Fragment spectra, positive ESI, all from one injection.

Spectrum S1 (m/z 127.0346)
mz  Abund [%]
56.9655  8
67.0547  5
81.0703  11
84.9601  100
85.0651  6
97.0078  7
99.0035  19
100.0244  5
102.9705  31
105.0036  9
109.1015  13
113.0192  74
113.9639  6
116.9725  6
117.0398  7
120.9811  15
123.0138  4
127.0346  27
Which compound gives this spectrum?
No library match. No confident formula. Neutral losses: C2H4 to 99.0035. Fragments with one fitting formula: 67.0547 C5H7+. RT = 18.9 min

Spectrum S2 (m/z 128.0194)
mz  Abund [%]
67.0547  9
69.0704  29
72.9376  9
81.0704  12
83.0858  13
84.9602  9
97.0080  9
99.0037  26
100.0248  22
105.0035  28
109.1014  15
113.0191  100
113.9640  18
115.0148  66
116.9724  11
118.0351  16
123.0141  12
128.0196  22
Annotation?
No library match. No confident formula. Neutral losses: CO to 100.0248. RT = 18.9 min

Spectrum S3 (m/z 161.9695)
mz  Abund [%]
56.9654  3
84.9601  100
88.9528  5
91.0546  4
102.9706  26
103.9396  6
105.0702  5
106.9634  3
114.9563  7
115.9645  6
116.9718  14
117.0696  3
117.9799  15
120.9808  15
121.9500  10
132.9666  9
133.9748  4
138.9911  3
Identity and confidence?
Reads as inorganic or metal-containing ion. RT = 18.9 min

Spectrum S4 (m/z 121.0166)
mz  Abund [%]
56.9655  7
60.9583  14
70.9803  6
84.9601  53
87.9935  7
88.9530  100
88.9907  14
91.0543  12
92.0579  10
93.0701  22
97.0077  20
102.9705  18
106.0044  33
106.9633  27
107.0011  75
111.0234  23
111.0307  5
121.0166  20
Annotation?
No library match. No confident formula. Neutral losses: CH4O to 88.9907. RT = 18.9 min

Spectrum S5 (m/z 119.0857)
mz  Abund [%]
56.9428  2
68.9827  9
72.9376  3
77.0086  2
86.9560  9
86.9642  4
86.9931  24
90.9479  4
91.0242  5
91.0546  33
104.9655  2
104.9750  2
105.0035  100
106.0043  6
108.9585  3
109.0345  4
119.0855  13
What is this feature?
The ion is C9H11+. Possibly formed in the source. Much of the strong signal is not assigned to this ion. RT = 18.9 min

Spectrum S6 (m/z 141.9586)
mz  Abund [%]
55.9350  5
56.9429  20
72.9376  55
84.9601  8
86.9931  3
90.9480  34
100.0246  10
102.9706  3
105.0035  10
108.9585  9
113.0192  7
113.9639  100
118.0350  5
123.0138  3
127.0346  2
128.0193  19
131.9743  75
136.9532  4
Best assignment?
Probably not a sample metabolite as such: iron adduct ion, FeC3H4NO2+. RT = 18.9 min

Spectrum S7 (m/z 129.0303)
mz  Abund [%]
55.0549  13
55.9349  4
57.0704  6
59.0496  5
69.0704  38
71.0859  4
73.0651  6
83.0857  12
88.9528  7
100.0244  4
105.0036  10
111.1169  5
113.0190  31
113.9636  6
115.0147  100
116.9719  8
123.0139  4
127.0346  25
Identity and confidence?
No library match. No confident formula. RT = 18.9 min

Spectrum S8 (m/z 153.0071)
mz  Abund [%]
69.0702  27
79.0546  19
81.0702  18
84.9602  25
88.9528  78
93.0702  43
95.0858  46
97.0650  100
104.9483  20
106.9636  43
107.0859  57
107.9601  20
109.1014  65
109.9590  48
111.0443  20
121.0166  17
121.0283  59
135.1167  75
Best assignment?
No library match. No confident formula. RT = 18.9 min

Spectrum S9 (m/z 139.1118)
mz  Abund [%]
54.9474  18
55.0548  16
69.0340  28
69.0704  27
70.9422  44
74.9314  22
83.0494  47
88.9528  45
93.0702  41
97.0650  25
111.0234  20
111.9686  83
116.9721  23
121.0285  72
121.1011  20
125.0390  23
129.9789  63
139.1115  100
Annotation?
The ion is C9H15O+. Much of the strong signal is not assigned to this ion. RT = 18.9 min

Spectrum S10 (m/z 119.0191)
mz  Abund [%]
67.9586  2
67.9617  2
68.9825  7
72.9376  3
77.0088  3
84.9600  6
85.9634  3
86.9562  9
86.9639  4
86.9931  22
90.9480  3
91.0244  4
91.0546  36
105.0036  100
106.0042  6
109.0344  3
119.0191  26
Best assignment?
Probably not a sample metabolite as such: magnesium adduct ion, MgC2H7O4+. RT = 18.9 min

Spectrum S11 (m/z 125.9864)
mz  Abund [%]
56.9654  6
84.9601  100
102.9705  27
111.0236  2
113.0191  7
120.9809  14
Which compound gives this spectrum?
Probably not a sample metabolite as such: calcium adduct ion, CaC3H4NO2+. RT = 18.9 min

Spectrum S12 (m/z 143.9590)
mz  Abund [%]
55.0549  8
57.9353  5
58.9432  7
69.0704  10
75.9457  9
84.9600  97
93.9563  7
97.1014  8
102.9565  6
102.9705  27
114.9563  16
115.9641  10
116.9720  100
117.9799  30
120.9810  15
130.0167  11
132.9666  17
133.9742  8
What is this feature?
Reads as inorganic or metal-containing ion. RT = 19.0 min

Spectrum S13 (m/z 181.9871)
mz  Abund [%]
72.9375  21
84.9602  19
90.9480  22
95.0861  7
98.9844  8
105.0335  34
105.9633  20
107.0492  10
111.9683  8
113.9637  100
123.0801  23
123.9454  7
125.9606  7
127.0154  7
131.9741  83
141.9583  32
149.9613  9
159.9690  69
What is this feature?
Reads as inorganic or metal-containing ion. RT = 19.0 min

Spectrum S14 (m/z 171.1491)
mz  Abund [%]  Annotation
55.0548  3  C4H7+ (C5H12N2O lost)
57.0704  2
69.0704  7  C5H9+ (C4H10N2O lost)
72.0448  26  C3H6NO+ (C6H13N lost)
83.0858  10  C6H11+ (C3H8N2O lost)
84.9600  12
89.0713  56  C3H9N2O+ (C6H10 lost)
93.0702  1
97.1014  2
102.9701  3
111.0806  3  C7H11O+ (C2H8N2 lost)
111.9685  3
125.1324  3
129.9790  2
153.1277  1
171.1491  100  precursor
What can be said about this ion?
Tentatively 3-Cyclohexyl-1,1-dimethylurea, CN(C)C(=O)NC1CCCCC1 (C9H18N2O, [M+H]+). RT = 19.0 min.
Candidates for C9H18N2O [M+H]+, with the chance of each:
- 0.62 3-Cyclohexyl-1,1-dimethylurea, CN(C)C(=O)NC1CCCCC1
- 0.38 other

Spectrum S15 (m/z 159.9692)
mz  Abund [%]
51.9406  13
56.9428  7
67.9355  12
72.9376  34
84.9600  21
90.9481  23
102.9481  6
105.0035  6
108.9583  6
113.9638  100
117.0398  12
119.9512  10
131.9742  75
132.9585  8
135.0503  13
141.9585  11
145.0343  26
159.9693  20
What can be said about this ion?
Reads as inorganic or metal-containing ion. RT = 19.0 min

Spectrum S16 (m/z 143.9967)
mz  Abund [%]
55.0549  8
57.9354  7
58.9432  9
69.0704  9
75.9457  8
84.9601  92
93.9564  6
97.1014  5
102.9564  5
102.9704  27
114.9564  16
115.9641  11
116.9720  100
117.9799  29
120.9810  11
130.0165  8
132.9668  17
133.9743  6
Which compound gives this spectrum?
Reads as inorganic or metal-containing ion. RT = 19.0 min

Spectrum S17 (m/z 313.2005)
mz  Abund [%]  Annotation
95.0858  3
111.0443  9  C6H7O2+
121.1011  3
123.1168  4
133.1014  3
137.0596  52  C8H9O2+ (C9H20O3 lost)
149.0959  4
175.1115  3
189.1634  7  C14H21+ (C3H8O5 lost)
207.1745  3
217.1589  15  C15H21O+ (C2H8O4 lost)
227.1435  4
235.1691  17  C15H23O2+ (C2H6O3 lost)
263.1637  32  C16H23O3+ (CH6O2 lost)
264.1670  4
281.1745  100  C16H25O4+ (CH4O lost)
282.1772  14
299.0595  3
Identity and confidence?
Ion C17H29O5+, likely [M+H]+ of C17H28O5; structure open. RT = 19.0 min.
Candidates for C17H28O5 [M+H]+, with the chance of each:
- 0.11 COC(C)(C)CCCC(C)CC=C(C(=O)O)C(C)=CC(=O)O
- 0.06 methyl 12-oxo-12-(5-oxooxolan-2-yl)dodecanoate, COC(=O)CCCCCCCCCCC(=O)C1CCC(=O)O1
- 0.03 COC(=O)CCCCCCCCCC1(O)OC(=O)C(C)=C1C (in silico)
- 0.80 other

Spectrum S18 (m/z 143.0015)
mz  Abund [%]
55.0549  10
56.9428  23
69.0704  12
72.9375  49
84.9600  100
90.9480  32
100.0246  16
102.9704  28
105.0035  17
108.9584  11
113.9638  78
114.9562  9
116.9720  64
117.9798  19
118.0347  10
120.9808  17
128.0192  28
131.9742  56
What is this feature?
Reads as inorganic or metal-containing ion. RT = 19.0 min

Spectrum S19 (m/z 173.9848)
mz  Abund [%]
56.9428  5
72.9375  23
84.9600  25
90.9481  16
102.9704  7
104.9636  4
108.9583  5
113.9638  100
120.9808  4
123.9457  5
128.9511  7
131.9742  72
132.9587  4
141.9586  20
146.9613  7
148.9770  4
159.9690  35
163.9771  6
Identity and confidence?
Reads as inorganic or metal-containing ion. RT = 19.0 min

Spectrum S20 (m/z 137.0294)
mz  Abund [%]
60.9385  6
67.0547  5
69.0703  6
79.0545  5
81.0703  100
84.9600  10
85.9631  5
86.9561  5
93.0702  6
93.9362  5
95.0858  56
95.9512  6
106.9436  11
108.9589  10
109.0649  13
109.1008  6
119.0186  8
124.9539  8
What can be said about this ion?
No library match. No confident formula. RT = 19.0 min

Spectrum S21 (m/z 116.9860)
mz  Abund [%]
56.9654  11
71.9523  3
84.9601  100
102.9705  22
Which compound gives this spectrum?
Reads as inorganic or metal-containing ion. RT = 19.0 min

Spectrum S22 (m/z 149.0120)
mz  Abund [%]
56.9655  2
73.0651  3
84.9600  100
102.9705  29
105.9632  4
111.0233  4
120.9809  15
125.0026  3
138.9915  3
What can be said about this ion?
Probably not a sample metabolite as such: calcium adduct ion, CaC3H9O4+. RT = 19.0 min

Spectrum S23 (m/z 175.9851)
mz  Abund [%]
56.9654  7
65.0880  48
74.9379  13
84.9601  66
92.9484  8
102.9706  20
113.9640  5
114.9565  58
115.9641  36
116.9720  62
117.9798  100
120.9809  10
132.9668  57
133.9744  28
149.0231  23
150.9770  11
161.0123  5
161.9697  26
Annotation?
Reads as inorganic or metal-containing ion. RT = 19.0 min

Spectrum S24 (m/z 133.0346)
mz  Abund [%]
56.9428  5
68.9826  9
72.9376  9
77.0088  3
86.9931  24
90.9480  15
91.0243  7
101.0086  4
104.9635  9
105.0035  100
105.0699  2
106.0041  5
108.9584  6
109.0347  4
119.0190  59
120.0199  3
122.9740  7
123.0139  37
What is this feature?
Probably not a sample metabolite as such: magnesium adduct ion, MgC3H9O4+. RT = 19.0 min

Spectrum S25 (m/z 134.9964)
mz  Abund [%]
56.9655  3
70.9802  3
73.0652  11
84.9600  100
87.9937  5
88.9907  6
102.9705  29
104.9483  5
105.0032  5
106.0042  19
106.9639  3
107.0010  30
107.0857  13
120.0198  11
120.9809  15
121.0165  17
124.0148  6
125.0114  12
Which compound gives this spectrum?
Reads as metal adduct ion. RT = 19.0 min

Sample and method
Organism or sample type: Pavona decussata
Instrument: ThermoTM Q-ExactiveTM mass spectrometer
Preparation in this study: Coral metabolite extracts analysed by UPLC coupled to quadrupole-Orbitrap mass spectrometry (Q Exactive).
Material: coral
Title: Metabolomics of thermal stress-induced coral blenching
